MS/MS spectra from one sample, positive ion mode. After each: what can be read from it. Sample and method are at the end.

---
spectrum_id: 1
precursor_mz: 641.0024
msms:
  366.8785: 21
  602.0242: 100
Likely inorganic or metal-containing ion. This scan alone may not settle the call. Confidence 0.76. Observed at 0.1 min.

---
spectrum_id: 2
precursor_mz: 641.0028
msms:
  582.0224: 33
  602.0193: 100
Likely inorganic or metal-containing ion. This scan alone may not settle the call. Confidence 0.78. Observed at 0.1 min.

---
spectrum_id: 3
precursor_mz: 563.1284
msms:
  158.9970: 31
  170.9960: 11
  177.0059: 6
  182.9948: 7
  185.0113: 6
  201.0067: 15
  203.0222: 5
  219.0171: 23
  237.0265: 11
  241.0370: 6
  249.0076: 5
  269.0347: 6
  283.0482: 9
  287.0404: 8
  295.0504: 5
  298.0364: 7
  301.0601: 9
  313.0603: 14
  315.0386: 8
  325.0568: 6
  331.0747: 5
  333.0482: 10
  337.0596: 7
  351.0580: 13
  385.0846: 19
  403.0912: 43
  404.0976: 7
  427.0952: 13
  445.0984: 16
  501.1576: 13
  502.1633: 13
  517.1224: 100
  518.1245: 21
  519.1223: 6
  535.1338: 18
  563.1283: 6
Precursor loses CO to 535.1338, CH2O2 to 517.1224. Observed at 3.2 min.

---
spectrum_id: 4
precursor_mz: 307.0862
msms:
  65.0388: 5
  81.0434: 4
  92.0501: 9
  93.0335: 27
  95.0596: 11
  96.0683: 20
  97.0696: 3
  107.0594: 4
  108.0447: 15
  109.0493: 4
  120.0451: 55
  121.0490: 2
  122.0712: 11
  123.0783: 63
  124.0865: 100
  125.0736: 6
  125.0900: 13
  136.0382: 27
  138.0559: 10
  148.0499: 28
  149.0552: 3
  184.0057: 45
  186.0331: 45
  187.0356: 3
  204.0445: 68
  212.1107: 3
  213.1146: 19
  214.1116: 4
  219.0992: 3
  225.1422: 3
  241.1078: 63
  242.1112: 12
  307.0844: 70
[M+H]+ of C13H14N4O3S, probably Cc1cc(C)nc(NS(=O)(=O)c2ccc(NC=O)cc2)n1. Likely class: Benzene and substituted derivatives. Confidence 0.72. Observed at 3.3 min.
Structure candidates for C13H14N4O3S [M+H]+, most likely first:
Cc1cc(C)nc(NS(=O)(=O)c2ccc(NC=O)cc2)n1: 0.72
not listed: 0.28
Annotated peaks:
65.0388: C5H5+
81.0434: C4H5N2+
92.0501: C6H6N+
93.0335: C6H5O+
95.0596: C5H7N2+
107.0594: C6H7N2+
108.0447: C6H6NO+
120.0451: C7H6NO+
122.0712: C6H8N3+
124.0865: C6H10N3+
136.0382: C7H6NO2+
148.0499: C7H6N3O+
184.0057: C7H6NO3S+
186.0331: C6H8N3O2S+
204.0445: C6H10N3O3S+
241.1078: C13H13N4O+ loss of H2O2S
307.0844: C13H15N4O3S+ (precursor)

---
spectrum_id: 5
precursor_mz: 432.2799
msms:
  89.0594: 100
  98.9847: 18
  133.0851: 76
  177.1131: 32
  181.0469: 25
Ion formula C18H42NO10+; adduct and structure open. Likely class: Organooxygen compounds. This scan alone may not settle the call. Confidence 0.98. Observed at 3.6 min.
Annotated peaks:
89.0594: C4H9O2+
133.0851: C6H13O3+

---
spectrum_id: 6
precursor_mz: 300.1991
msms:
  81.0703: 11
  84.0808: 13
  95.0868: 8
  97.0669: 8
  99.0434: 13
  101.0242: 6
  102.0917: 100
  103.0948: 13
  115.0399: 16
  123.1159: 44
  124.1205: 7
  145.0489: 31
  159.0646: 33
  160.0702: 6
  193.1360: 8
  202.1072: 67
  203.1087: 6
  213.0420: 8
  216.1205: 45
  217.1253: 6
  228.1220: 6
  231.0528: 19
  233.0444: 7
Probably not a sample metabolite as such: magnesium adduct ion, MgC12H31NO4Na+. Confidence 0.56. Observed at 3.6 min.

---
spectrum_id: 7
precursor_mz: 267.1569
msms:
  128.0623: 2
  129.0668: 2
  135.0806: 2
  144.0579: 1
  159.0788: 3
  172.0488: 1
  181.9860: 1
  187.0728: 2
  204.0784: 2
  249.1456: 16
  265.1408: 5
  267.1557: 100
Likely formula C13H24O4 ([M+Na]+, ion C13H24NaO4+). Confidence 0.75. Observed at 3.9 min.
Structure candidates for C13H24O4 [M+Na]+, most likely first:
Brassylic acid, O=C(O)CCCCCCCCCCCC(=O)O: 0.20
not listed: 0.80
Annotated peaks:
135.0806: C9H11O+
249.1456: C13H22NaO3+ loss of H2O
267.1557: C13H24NaO4+ (precursor)

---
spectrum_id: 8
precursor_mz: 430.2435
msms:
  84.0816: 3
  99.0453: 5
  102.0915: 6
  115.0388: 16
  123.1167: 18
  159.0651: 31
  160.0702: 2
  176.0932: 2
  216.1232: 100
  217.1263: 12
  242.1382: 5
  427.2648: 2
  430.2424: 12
[M+H]+ of C21H35NO8, probably COC(=O)CCC(=O)OCCN1C(C)(C)CC(OC(=O)CCC(=O)OC)CC1(C)C. Likely class: Carboxylic acids and derivatives. Confidence 0.78. Observed at 4.0 min.
Structure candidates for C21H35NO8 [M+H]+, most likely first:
COC(=O)CCC(=O)OCCN1C(C)(C)CC(OC(=O)CCC(=O)OC)CC1(C)C: 0.78
not listed: 0.22
Annotated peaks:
102.0915: C5H12NO+
115.0388: C5H7O3+
123.1167: C9H15+
159.0651: C7H11O4+
216.1232: C10H18NO4+
242.1382: C12H20NO4+
430.2424: C21H36NO8+ (precursor)

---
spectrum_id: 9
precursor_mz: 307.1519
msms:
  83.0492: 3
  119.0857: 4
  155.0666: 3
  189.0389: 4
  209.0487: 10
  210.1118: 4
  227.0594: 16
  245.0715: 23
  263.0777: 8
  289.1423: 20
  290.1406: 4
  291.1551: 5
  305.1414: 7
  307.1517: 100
Likely formula C15H24O5 ([M+Na]+, ion C15H24NaO5+). Observed at 4.1 min.

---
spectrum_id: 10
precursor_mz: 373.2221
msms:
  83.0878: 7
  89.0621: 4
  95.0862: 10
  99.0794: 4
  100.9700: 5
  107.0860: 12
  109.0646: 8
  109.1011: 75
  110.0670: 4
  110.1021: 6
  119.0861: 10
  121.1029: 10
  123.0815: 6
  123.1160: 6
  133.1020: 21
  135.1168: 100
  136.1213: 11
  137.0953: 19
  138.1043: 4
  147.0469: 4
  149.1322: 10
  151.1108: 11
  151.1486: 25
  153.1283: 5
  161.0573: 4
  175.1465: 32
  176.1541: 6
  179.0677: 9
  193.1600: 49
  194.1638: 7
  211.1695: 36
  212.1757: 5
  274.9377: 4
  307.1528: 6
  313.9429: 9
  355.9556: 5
Likely formula C19H32O7 ([M+H]+, ion C19H33O7+). Likely class: Fatty Acyls. Confidence 0.96. Observed at 4.2 min.
Structure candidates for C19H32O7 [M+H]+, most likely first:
CC1=CC(=O)CC(C)(C)C1CCC(C)OC1OC(CO)C(O)C(O)C1O: 0.12
not listed: 0.88
Annotated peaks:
95.0862: C7H11+
107.0860: C8H11+
109.0646: C7H9O+
109.1011: C8H13+
119.0861: C9H11+
123.1160: C9H15+
133.1020: C10H13+
135.1168: C10H15+
137.0953: C9H13O+
149.1322: C11H17+
151.1108: C10H15O+
151.1486: C11H19+
175.1465: C13H19+
211.1695: C13H23O2+
307.1528: C17H23O5+ loss of C2H10O2

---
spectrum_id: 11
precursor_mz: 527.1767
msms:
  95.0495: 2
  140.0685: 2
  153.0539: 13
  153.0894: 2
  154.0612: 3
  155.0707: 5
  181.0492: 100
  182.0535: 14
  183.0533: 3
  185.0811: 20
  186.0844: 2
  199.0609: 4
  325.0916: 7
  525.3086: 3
[M+H]+ of C24H30O13; a weak lead is COc1cc(C(=O)OCC2OC(Oc3cc(OC)c(OC)c(OC)c3)C(O)C(O)C2O)cc(OC)c1O or something close to it. Confidence 0.53. Observed at 4.3 min.
Structure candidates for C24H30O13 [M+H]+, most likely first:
COc1cc(C(=O)OCC2OC(Oc3cc(OC)c(OC)c(OC)c3)C(O)C(O)C2O)cc(OC)c1O: 0.12
COc1cc(OC)c(OC2OC(COC(=O)c3cc(OC)c(O)c(OC)c3)C(O)C(O)C2O)c(OC)c1 (in silico): 0.04
not listed: 0.84
Annotated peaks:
153.0539: C8H9O3+
155.0707: C8H11O3+
181.0492: C9H9O4+
185.0811: C9H13O4+
199.0609: C9H11O5+
325.0916: C15H17O8+

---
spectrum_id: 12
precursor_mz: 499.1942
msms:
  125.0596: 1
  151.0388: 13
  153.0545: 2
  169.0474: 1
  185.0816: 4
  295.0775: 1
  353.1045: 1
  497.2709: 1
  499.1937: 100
Candidate ion formulas, none certain: C20H36O12P+ 0.21. Observed at 4.3 min.

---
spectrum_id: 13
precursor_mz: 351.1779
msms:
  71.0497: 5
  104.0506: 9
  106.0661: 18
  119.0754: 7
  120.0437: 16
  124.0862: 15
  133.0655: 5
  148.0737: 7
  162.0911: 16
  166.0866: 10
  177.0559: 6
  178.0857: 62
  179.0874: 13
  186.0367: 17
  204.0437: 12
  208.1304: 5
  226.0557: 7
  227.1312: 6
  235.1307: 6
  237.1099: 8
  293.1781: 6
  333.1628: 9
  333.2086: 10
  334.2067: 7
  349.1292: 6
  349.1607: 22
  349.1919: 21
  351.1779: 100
Ion formula C17H28NaO6+; adduct and structure open. This scan alone may not settle the call. Observed at 4.4 min.

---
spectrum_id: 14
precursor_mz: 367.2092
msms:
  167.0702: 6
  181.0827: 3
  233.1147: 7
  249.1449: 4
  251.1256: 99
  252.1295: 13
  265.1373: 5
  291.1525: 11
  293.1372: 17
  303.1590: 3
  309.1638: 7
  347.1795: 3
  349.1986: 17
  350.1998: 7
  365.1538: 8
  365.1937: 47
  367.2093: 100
Likely formula C18H32O6 ([M+Na]+, ion C18H32NaO6+). Confidence 0.84. Observed at 4.4 min.
Annotated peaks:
167.0702: C9H11O3+
233.1147: C12H18NaO3+
249.1449: C13H22NaO3+
251.1256: C12H20NaO4+
293.1372: C14H22NaO5+ loss of C4H10O
309.1638: C15H26NaO5+ loss of C3H6O
349.1986: C18H30NaO5+ loss of H2O
367.2093: C18H32NaO6+ (precursor)

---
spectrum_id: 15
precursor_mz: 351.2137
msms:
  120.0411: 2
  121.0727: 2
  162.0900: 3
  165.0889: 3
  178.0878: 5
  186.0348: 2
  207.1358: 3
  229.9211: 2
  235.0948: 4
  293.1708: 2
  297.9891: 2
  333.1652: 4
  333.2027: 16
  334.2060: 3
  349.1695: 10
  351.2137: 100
Ion formula probably C18H32NaO5+. This ion alone may not settle the call. Observed at 4.4 min.

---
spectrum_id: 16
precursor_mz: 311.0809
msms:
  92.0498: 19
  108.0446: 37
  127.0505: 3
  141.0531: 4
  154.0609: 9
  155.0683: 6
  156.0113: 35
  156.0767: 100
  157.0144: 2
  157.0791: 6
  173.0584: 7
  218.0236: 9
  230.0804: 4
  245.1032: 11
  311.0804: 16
[M+H]+ of C12H14N4O4S, probably Sulfadimethoxine, COc1cc(NS(=O)(=O)c2ccc(N)cc2)nc(OC)n1. Confidence 0.79. Observed at 4.5 min.
Structure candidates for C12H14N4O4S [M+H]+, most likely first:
Sulfadimethoxine, COc1cc(NS(=O)(=O)c2ccc(N)cc2)nc(OC)n1: 0.79
sulphamoprine, COc1cc(OC)nc(NS(=O)(=O)c2ccc(N)cc2)n1: 0.09
Sulfadoxine, COc1ncnc(NS(=O)(=O)c2ccc(N)cc2)c1OC: 0.05
not listed: 0.07
Annotated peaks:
92.0498: C6H6N+
108.0446: C6H6NO+
141.0531: C7H9O3+
154.0609: C6H8N3O2+
156.0113: C6H6NO2S+
156.0767: C6H10N3O2+
218.0236: C6H8N3O4S+ loss of C6H7N
245.1032: C12H13N4O2+ loss of H2O2S
311.0804: C12H15N4O4S+ (precursor)

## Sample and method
Organism: Homo sapiens
Instrument: maXis
Preparation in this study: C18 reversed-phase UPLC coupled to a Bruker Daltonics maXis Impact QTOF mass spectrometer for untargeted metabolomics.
This injection: method: C18 RP-UPLC, Bruker maXis Impact
Project: ONR Fecal match - ONR Plasma match
